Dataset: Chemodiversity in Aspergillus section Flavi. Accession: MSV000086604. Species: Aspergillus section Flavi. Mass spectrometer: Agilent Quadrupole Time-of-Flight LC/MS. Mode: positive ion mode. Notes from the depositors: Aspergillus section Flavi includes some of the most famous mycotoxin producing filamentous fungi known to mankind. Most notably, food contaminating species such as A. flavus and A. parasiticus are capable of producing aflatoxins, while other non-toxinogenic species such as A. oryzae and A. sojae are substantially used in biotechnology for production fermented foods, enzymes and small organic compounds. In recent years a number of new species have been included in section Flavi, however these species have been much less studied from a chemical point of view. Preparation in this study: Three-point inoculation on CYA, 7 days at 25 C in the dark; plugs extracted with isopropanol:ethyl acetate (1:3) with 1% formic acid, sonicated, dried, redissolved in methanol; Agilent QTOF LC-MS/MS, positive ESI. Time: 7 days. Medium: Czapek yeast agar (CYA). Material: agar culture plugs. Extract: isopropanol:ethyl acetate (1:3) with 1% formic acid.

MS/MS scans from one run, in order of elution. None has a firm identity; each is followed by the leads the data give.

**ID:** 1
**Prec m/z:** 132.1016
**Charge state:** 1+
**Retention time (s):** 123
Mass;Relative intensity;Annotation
41.0383;31;C3H5+ (C3H9NO2 lost)
43.0174;3;
43.0540;65;C3H7+ (C3H7NO2 lost)
44.0494;100;C2H6N+ (C4H8O2 lost)
45.0323;2;
56.0489;2;
57.0570;5;
58.0648;3;
69.0698;29;C5H9+ (CH5NO2 lost)
86.0966;92;C5H12N+ (CH2O2 lost)
//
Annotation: [M+H]+ of C6H13NO2; a weak lead is Isoleucine, CCC(C)C(N)C(=O)O or something close to it.
Candidates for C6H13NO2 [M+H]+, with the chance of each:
- 66% Isoleucine, CCC(C)C(N)C(=O)O
- 16% Leucine, CC(C)CC(N)C(=O)O
- 18% not listed

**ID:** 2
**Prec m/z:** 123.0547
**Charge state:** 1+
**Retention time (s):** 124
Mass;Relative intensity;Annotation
53.0378;9;C4H5+ (C2H2N2O lost)
78.0342;27;C5H4N+ (CH3NO lost)
80.0496;100;C5H6N+ (HNCO lost)
96.0447;4;C5H6NO+ (HCN lost)
123.0548;20;precursor
//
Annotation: [M+H]+ of C6H6N2O, probably Nicotinamide, NC(=O)c1cccnc1.
Candidates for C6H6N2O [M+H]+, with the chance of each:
- 88% Nicotinamide, NC(=O)c1cccnc1
- 12% not listed

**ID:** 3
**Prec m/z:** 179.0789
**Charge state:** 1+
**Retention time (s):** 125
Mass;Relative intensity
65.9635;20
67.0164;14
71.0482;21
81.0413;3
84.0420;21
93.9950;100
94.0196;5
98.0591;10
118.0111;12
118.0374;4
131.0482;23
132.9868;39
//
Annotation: Composition C7H12N2NaO2+; not identified further. This ion alone may not settle the call. Much of the strong signal is not assigned to this ion.

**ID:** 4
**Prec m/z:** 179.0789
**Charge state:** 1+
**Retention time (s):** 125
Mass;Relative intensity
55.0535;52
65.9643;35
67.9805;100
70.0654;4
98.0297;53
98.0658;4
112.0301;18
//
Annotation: Composition C7H12N2NaO2+; not identified further. This ion alone may not settle the call. Much of the strong signal is not assigned to this ion.

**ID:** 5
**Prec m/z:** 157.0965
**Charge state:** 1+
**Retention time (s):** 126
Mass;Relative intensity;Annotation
42.0339;4;C2H4N+ (C5H9NO2 lost)
43.0177;6;C2H3O+ (C5H10N2O lost)
56.9647;8;
58.9578;4;
70.0651;100;C4H8N+ (C3H5NO2 lost)
71.0670;4;
83.0147;2;
97.0755;4;
98.0596;10;C5H8NO+ (C2H5NO lost)
110.9764;6;
112.0865;6;
113.9567;5;
115.0863;26;C5H11N2O+ (C2H2O lost)
//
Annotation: C7H13N2O2+; most likely C7H12N2O2 as [M+H]+. No structure assigned.
Candidates, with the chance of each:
- 26% CC(=O)NC1CCCNC1=O as [M+H]+
- 5% N-(1-formylpyrrolidin-2-yl)acetamide, CC(=O)NC1CCCN1C=O as [M+H]+
- 3% N-Alpha-Acetyl-Ornithine, CC(=O)NC(CCCN)C(=O)O as [M+H-H2O]+
- 66% not listed

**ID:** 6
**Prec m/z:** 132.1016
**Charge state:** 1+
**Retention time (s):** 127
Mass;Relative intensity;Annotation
40.9688;19;
40.9866;10;
41.0384;82;C3H5+ (C3H9NO2 lost)
42.0331;9;C2H4N+ (C4H10O2 lost)
43.0537;100;C3H7+ (C3H7NO2 lost)
44.0489;100;C2H6N+ (C4H8O2 lost)
45.9791;16;
46.9867;14;
56.0492;34;C3H6N+ (C3H8O2 lost)
56.9652;16;
57.0574;37;
62.9819;36;
65.9650;10;
67.9810;17;
//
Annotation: [M+H]+ of C6H13NO2; a weak lead is Leucine, CC(C)CC(N)C(=O)O or something close to it.
Candidates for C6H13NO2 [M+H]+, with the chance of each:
- 63% Leucine, CC(C)CC(N)C(=O)O
- 5% Isoleucine, CCC(C)C(N)C(=O)O
- 32% not listed

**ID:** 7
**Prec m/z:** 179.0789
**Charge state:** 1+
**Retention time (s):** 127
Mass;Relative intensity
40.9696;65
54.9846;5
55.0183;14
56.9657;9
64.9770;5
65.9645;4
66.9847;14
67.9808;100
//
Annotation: Composition C7H12N2NaO2+; not identified further. This ion alone may not settle the call. Much of the strong signal is not assigned to this ion.

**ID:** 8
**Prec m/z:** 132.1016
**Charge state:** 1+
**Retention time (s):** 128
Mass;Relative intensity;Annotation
40.9689;19;
41.0384;100;C3H5+ (C3H9NO2 lost)
43.0534;51;C3H7+ (C3H7NO2 lost)
44.0497;95;C2H6N+ (C4H8O2 lost)
45.0324;12;
46.9876;19;
56.0487;34;C3H6N+ (C3H8O2 lost)
56.9648;36;
57.0568;33;
58.0660;12;
62.9826;74;
64.9695;18;
67.9814;28;
93.9977;16;
//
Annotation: [M+H]+ of C6H13NO2; a weak lead is Leucine, CC(C)CC(N)C(=O)O or something close to it. Class: Carboxylic acids and derivatives.
Candidates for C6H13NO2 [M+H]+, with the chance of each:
- 62% Leucine, CC(C)CC(N)C(=O)O
- 5% Isoleucine, CCC(C)C(N)C(=O)O
- 33% not listed

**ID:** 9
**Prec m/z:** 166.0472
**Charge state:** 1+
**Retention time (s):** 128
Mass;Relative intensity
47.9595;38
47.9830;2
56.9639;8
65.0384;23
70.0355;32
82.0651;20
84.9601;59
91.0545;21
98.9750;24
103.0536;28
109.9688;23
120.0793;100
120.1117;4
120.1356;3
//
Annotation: Composition C6H9NNaO3+; not identified further. This ion alone may not settle the call. Much of the strong signal is not assigned to this ion.

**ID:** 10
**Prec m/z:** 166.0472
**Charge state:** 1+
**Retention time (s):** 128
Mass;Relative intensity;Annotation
43.0176;5;C2H3O+ (C4H6NNaO2 lost)
47.9581;12;
52.9475;12;
67.9797;7;
77.0391;100;C6H5+ (H4NNaO3 lost)
77.0804;4;
80.0124;11;C4H2NO+ (C2H7NaO2 lost)
91.0536;30;
92.0481;11;
103.0554;45;
103.0766;4;
//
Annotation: C6H9NNaO3+; most likely C6H9NO3 as [M+Na]+. No structure assigned. This ion alone may not settle the call.

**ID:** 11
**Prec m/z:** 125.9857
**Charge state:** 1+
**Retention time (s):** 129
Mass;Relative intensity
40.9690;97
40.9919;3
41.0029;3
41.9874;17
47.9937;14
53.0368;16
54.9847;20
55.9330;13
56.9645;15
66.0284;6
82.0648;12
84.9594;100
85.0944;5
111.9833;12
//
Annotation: Likely inorganic or metal-containing ion.

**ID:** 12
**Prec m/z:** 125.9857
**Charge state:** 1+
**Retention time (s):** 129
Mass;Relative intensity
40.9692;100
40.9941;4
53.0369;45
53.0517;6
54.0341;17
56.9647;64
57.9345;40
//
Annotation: Likely inorganic or metal-containing ion.

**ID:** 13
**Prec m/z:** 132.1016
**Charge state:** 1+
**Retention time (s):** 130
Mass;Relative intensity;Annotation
42.0330;4;C2H4N+ (C4H10O2 lost)
44.0488;6;C2H6N+ (C4H8O2 lost)
46.9859;5;
55.9342;2;
56.9629;3;
62.9820;5;
69.0692;3;
72.0795;7;
86.0961;100;C5H12N+ (CH2O2 lost)
88.0140;31;
90.9767;21;
93.9952;5;
104.0087;2;
132.1010;2;precursor
//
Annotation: [M+H]+ of C6H13NO2; a weak lead is Leucine, CC(C)CC(N)C(=O)O or something close to it. A better scan would help confirm this.
Candidates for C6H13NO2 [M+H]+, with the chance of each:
- 51% Leucine, CC(C)CC(N)C(=O)O
- 9% Isoleucine, CCC(C)C(N)C(=O)O
- 40% not listed

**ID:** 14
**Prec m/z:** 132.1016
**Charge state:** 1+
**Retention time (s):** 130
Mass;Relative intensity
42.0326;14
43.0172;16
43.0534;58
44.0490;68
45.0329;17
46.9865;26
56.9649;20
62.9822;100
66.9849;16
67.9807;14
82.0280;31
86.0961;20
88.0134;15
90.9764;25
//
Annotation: C6H14NO2+; most likely C6H13NO2 as [M+H]+. No structure assigned. Much of the strong signal is not assigned to this ion.

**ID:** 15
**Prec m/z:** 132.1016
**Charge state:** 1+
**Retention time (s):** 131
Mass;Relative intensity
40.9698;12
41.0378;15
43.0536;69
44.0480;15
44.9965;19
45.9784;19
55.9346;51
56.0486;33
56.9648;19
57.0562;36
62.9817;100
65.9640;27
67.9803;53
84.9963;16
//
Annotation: C6H14NO2+; most likely C6H13NO2 as [M+H]+. No structure assigned. Much of the strong signal is not assigned to this ion.
